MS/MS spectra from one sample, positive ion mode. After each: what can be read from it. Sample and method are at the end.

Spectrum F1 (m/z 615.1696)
62.9656   53
62.9689   51
117.9529   61
123.0450   60 = C7H7O2+
140.0680   92
180.1019   244
181.1036   75
315.0494   125
329.0655   272 = C17H13O7+
331.0817   999 = C17H15O7+
360.9960   78
539.3841   83
Assignment: Best ion formula, uncertain: C30H31O14+. This scan alone may not settle the call. Confidence 0.74. Observed at 249 s.

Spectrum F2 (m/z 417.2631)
81.0705   188 = C6H9+
85.0654   268 = C5H9O+
95.0860   270 = C7H11+
101.0600   224 = C5H9O2+
105.0704   195 = C8H9+
107.0859   454 = C8H11+
119.0858   185 = C9H11+
121.0650   161 = C8H9O+
121.1016   255 = C9H13+
131.0858   171 = C10H11+
133.1014   202 = C10H13+
135.0807   270 = C9H11O+
145.1013   222 = C11H13+
157.1012   190 = C12H13+
159.1168   222 = C12H15+
173.0964   190 = C12H13O+
197.1323   179 = C15H17+
215.1431   184 = C15H19O+
241.1223   202 = C16H17O2+ (loss of C9H20O3)
255.1384   178 = C17H19O2+ (loss of C8H18O3)
273.1484   341 = C17H21O3+ (loss of C8H16O2)
275.1646   236 = C17H23O3+ (loss of C8H14O2)
339.2323   164 = C23H31O2+ (loss of C2H6O3)
353.2481   459 = C24H33O2+ (loss of CH2O2 + H2O)
363.2309   419
381.2422   971 = C25H33O3+ (loss of 2 H2O)
399.2523   999
417.2650   811 = C25H37O5+ (precursor)
Assignment: Ion formula C25H37O5+; adduct and structure open. Confidence 1.00. Observed at 251 s.

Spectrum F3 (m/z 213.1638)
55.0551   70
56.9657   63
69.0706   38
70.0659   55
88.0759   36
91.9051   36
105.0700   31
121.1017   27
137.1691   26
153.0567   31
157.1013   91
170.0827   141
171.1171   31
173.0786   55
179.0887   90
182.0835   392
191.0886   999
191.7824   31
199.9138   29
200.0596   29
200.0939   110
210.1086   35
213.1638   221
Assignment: Ion formula C16H21+; adduct and structure open. This scan alone may not settle the call. Much of the strong signal is not assigned to this ion. Observed at 244 s.

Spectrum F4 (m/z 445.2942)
69.0706   182 = C5H9+
75.0269   696
81.0705   357 = C6H9+
92.0532   154
93.0707   259 = C7H9+
95.0859   331 = C7H11+
107.0861   295 = C8H11+
109.1016   192 = C8H13+
113.0965   153 = C7H13O+
119.0857   215 = C9H11+
121.1016   183 = C9H13+
131.0857   182 = C10H11+
135.1167   159 = C10H15+
145.1015   239 = C11H13+
147.1165   167 = C11H15+
157.1018   338 = C12H13+
183.1167   185 = C14H15+
197.1318   248
209.1327   204 = C16H17+
251.1782   187
381.2794   196 = C26H37O2+ (loss of CH2O2 + H2O)
391.2621   171
399.2890   350 = C26H39O3+ (loss of CH2O2)
403.2446   332
404.2466   257
409.2722   413
427.2859   570 = C27H39O4+ (loss of H2O)
445.3003   999 = C27H41O5+ (precursor)
Assignment: Ion formula C27H41O5+; adduct and structure open. Confidence 0.97. Observed at 250 s.

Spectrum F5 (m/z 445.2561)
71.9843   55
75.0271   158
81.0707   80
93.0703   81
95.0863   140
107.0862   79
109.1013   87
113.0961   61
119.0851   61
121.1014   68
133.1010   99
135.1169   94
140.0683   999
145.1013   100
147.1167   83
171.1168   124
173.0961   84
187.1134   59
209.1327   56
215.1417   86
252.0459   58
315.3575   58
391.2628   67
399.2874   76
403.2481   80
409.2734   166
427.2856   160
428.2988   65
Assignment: Best ion formula, uncertain: C24H38NaO6+. Much of the strong signal is not assigned to this ion. Observed at 245 s.

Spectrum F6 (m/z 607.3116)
79.0414   15
91.9057   17
100.8518   12
124.0760   92 = C7H10NO+
124.1141   16
140.0682   129
160.8513   13
164.0706   30
180.1020   999 = C10H14NO2+
181.1054   66
182.0816   20
270.2583   18
287.1405   16
297.1251   19
301.1546   44 = C17H21N2O3+
303.1706   422 = C17H23N2O3+
304.1732   43
315.1349   38
482.2279   22
525.3328   15
Assignment: Best ion formula, uncertain: C33H43N4O7+. Confidence 0.89. Observed at 246 s.

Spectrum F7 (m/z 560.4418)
99.8613   43
100.0760   311 = C5H10NO+
100.9129   51
112.0760   229 = C6H10NO+
114.0914   59 = C6H12NO+
177.0100   41
430.3304   376
560.4429   999 = C33H58N3O4+ (precursor)
Assignment: Ion C33H58N3O4+, likely [M+H]+ of C33H57N3O4; structure open. Confidence 0.76. Observed at 247 s.
Possible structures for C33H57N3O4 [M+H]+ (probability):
CC(=O)NCCCCNCCCNC(=O)CC=C(C)C1CCC2C3C(O)CC4CC(O)CCC4(C)C3CCC12C (in silico), p=17%
other, p=83%

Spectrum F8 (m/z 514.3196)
81.0705   86 = C6H9+
95.0862   58 = C7H11+
109.1019   67 = C8H13+
121.1012   94 = C9H13+
124.0429   999 = C3H10NO2S+
131.0858   56 = C10H11+
159.1166   89 = C12H15+
199.1479   96 = C15H19+
206.0846   544 = C8H16NO3S+
213.1648   80 = C16H21+
215.1782   57
225.1637   48 = C17H21+
255.2094   53
295.2433   61
308.0957   49
319.2407   106
331.0814   199
332.0851   167
337.2531   395 = C24H33O+ (loss of C3H15NO5S)
338.2562   72
355.2617   60
460.2875   179
478.3012   111
496.3093   100 = C27H46NO5S+ (loss of H2O)
514.3143   53
Assignment: [M+H]+ of C27H47NO6S; a weak lead is CC(CCC(=O)NCCS(C)(=O)=O)C1CCC2C3C(O)CC4CC(O)CCC4(C)C3CC(O)C12C or something close to it. Confidence 0.51. Observed at 249 s.
Possible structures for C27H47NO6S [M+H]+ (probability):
CC(CCC(=O)NCCS(C)(=O)=O)C1CCC2C3C(O)CC4CC(O)CCC4(C)C3CC(O)C12C, p=25%
CC(CCC(=O)NCCS(C)(=O)=O)C1CCC2C3C(O)C(O)C4CC(O)CCC4(C)C3CCC12C (in silico), p=6%
other, p=69%

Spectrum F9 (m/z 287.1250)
56.9656   10
81.0706   16 = C6H9+
83.0862   12 = C6H11+
93.0709   13 = C7H9+ (loss of C8H11NaO4)
95.0861   17 = C7H11+ (loss of C8H9NaO4)
107.0860   16 = C8H11+ (loss of C7H9NaO4)
109.1017   14 = C8H13+ (loss of C7H7NaO4)
119.0856   11 = C9H11+ (loss of C6H9NaO4)
121.1013   13 = C9H13+ (loss of C6H7NaO4)
126.0913   19
131.0854   17 = C10H11+ (loss of C5H9NaO4)
133.1007   16 = C10H13+ (loss of C5H7NaO4)
143.0859   12 = C11H11+ (loss of C4H9NaO4)
145.1009   14 = C11H13+ (loss of C4H7NaO4)
147.1170   12 = C11H15+ (loss of C4H5NaO4)
161.0961   15 = C11H13O+ (loss of C4H7NaO3)
161.1334   10 = C12H17+ (loss of C3H3NaO4)
162.0916   103
173.1332   9 = C13H17+ (loss of C2H3NaO4)
175.1124   17 = C12H15O+ (loss of C3H5NaO3)
186.1039   102 = C13H14O+•
209.1339   11
223.1474   11
245.1649   12
251.1791   21
269.1907   48
272.1413   24
287.1256   999 = C15H20NaO4+ (precursor)
Assignment: Ion C15H20NaO4+, likely [M+Na]+ of C15H20O4; structure open. Confidence 0.76. Observed at 239 s.

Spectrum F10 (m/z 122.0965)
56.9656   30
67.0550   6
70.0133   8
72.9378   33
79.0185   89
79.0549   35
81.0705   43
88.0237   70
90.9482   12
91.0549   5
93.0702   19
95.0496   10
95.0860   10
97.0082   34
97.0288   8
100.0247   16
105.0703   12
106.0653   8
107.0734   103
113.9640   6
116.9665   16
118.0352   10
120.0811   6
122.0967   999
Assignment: Ion formula C8H12N+; adduct and structure open. Observed at 245 s.

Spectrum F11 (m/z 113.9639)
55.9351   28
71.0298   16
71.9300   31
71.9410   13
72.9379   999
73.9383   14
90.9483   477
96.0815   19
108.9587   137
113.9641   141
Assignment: Probably not a sample metabolite as such: iron adduct ion, FeC2H4NO+. Confidence 0.97. Observed at 238 s.

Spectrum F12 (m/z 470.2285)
180.1020   91 = C10H14NO2+
345.1448   999 = C18H21N2O5+ (loss of C7H11NO)
345.1826   112 = C19H25N2O4+ (loss of C6H7NO2)
346.1472   117
438.8397   62
Assignment: Best ion formula, uncertain: C25H32N3O6+. Another ion of the same compound would help confirm this. Confidence 0.68. Observed at 239 s.

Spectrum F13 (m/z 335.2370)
81.0704   89 = C6H9+
93.0706   77 = C7H9+
95.0859   99 = C7H11+
105.0701   81 = C8H9+
107.0861   71 = C8H11+
109.1014   72 = C8H13+
123.0806   77 = C8H11O+
131.0856   63 = C10H11+
133.1015   54 = C10H13+
135.1178   87 = C10H15+
147.1165   71 = C11H15+ (loss of C13H16O)
157.1016   77 = C12H13+ (loss of C12H18O)
159.1170   114 = C12H15+ (loss of C12H16O)
187.1127   64 = C13H15O+ (loss of C11H16)
197.1319   60 = C15H17+ (loss of C9H14O)
209.1330   126 = C16H17+ (loss of C8H14O)
210.1135   79
211.1484   73 = C16H19+ (loss of C8H12O)
213.1637   90 = C16H21+ (loss of C8H10O)
221.1328   88 = C17H17+ (loss of C7H14O)
223.1488   75 = C17H19+ (loss of C7H12O)
227.1431   63 = C16H19O+ (loss of C8H12)
253.1589   65 = C18H21O+ (loss of C6H10)
261.1620   66
281.1902   56 = C20H25O+ (loss of C4H6)
307.2433   81 = C23H31+ (loss of CO)
317.2252   267
335.2370   999 = C24H31O+ (precursor)
Assignment: Ion formula C24H31O+; adduct and structure open. Possibly formed in the source. Confidence 0.96. Observed at 235 s.

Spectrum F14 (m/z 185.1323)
71.0603   31
79.0215   27
84.9601   91
93.0374   35
105.0700   35 = C8H9+ (loss of C6H8)
117.1296   28
129.0699   140 = C10H9+ (loss of C4H8)
143.0851   187 = C11H11+ (loss of C3H6)
157.1011   114 = C12H13+ (loss of C2H4)
162.0069   36
163.1156   42
170.1084   42 = C13H14+•
172.2123   32
185.1324   999 = C14H17+ (precursor)
Assignment: Ion formula C14H17+; adduct and structure open. This scan alone may not settle the call. Confidence 0.90. Observed at 242 s.

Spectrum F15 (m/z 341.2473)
81.0705   89 = C6H9+
93.0705   80 = C7H9+
95.0860   102 = C7H11+
105.0702   110 = C8H9+
107.0860   151 = C8H11+
109.1014   47 = C8H13+
119.0856   110 = C9H11+
121.1016   128 = C9H13+
131.0855   52 = C10H11+
133.1013   129 = C10H13+
135.1170   81 = C10H15+
145.1012   152 = C11H13+ (loss of C12H20O2)
147.1176   99 = C11H15+ (loss of C12H18O2)
157.1016   62 = C12H13+ (loss of C11H20O2)
159.1168   263 = C12H15+ (loss of C11H18O2)
161.1325   147 = C12H17+ (loss of C11H16O2)
171.1170   62 = C13H15+ (loss of C10H18O2)
173.1326   120 = C13H17+ (loss of C10H16O2)
175.1480   46 = C13H19+ (loss of C10H14O2)
185.1329   118 = C14H17+ (loss of C9H16O2)
199.1485   135 = C15H19+ (loss of C8H14O2)
213.1637   84 = C16H21+ (loss of C7H12O2)
254.2027   49 = C19H26+•
279.2126   42
281.2265   140 = C21H29+ (loss of C2H4O2)
305.2264   72 = C23H29+ (loss of 2 H2O)
323.2355   160
341.2474   999 = C23H33O2+ (precursor)
Assignment: Ion C23H33O2+, likely [M+H-2H2O]+ of C23H36O4; structure open. Confidence 0.84. Observed at 247 s.
Possible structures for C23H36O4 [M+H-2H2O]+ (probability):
CC(CC(=O)O)C1CCC2C3C=CC4CC(O)CCC4(C)C3CC(O)C12C, p=8%
CC(CC(=O)O)C1C=CC2C3C(O)CC4CC(O)CCC4(C)C3CCC12C (in silico), p=3%
other, p=89%

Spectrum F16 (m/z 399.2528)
81.0705   180 = C6H9+
85.0654   89 = C5H9O+
93.0704   119 = C7H9+
95.0861   194 = C7H11+
105.0704   113 = C8H9+
107.0857   227 = C8H11+
109.1015   126 = C8H13+
110.0713   94
119.0856   124 = C9H11+
121.1011   120 = C9H13+
133.1011   86 = C10H13+
135.0806   77 = C9H11O+
145.1012   176 = C11H13+
149.0962   141 = C10H13O+
156.0770   147
157.1012   83 = C12H13+
159.1171   133 = C12H15+
161.1323   127 = C12H17+
199.1477   74 = C15H19+
201.1647   81 = C15H21+ (loss of C10H14O4)
227.1440   120 = C16H19O+ (loss of C9H16O3)
255.1368   79
273.1493   340 = C17H21O3+ (loss of C8H14O)
353.2473   185 = C24H33O2+ (loss of CH2O2)
363.2311   223
381.2412   397
381.3157   133
399.2529   999 = C25H35O4+ (precursor)
Assignment: Ion formula C25H35O4+; adduct and structure open. Confidence 1.00. Observed at 253 s.

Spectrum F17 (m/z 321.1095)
67.8907   50
72.0572   47
72.0667   46
80.0922   40
81.0705   49 = C6H9+
93.0708   66 = C7H9+
118.9774   52
157.0998   52
169.1013   132 = C13H13+ (loss of C5H5NaO4)
195.1169   159 = C15H15+ (loss of C3H3NaO4)
213.1275   257 = C15H17O+ (loss of C3HNaO3)
239.1427   99
277.1952   198
321.1099   999 = C18H18NaO4+ (precursor)
Assignment: [M+Na]+ of C18H18O4, probably Enterolactone, O=C1OCC(Cc2cccc(O)c2)C1Cc1cccc(O)c1. Another ion of the same compound would help confirm this. Confidence 0.70. Observed at 254 s.

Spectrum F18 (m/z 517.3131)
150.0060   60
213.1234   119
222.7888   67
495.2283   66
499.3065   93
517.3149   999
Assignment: Best ion formula, uncertain: C28H46NaO7+. Observed at 236 s.

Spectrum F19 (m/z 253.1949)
56.9655   29
81.0703   40 = C6H9+ (loss of C13H16)
93.0701   36 = C7H9+ (loss of C12H16)
95.0861   49 = C7H11+ (loss of C12H14)
101.0955   114
105.0701   42 = C8H9+ (loss of C11H16)
109.1014   50 = C8H13+ (loss of C11H12)
125.1072   42
131.0856   43 = C10H11+ (loss of C9H14)
142.1335   27
143.0856   73 = C11H11+ (loss of C8H14)
145.1016   52 = C11H13+ (loss of C8H12)
147.1168   28 = C11H15+ (loss of C8H10)
153.0214   69
157.1015   124 = C12H13+ (loss of C7H12)
159.1172   104 = C12H15+ (loss of C7H10)
169.1015   38 = C13H13+ (loss of C6H12)
170.0479   149
171.1165   95 = C13H15+ (loss of C6H10)
172.0457   31
177.1019   66
183.1172   79 = C14H15+ (loss of C5H10)
184.1564   32
197.1328   92 = C15H17+ (loss of C4H8)
210.1102   28
211.1476   45
225.1625   37
253.1950   999 = C19H25+ (precursor)
Assignment: Best ion formula, uncertain: C19H25+. Confidence 0.70. Observed at 238 s.
Possible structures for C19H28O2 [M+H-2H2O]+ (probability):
CC12CCC(O)CC1=CC=C1C2CCC2(C)C(O)CCC12, p=13%
other, p=87%

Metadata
Organism: Rattus norvegicus
MS platform: Q Exactive
Study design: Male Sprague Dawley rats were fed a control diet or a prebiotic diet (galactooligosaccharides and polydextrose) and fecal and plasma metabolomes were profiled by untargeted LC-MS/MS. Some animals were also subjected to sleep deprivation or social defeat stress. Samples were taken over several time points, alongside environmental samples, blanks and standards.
Material: feces
Latitude and longitude as deposited: 42.06 N, 87.67 W
Time: time point 3
Strain: Sprague Dawley
Sleep: ad libitum
Method: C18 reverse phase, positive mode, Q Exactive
Treatment: prebiotic diet (GOS and polydextrose)
Extract: methanol-water methanol-water (1:1)
Title: ONR Primary - Stool and Plasma
Tags: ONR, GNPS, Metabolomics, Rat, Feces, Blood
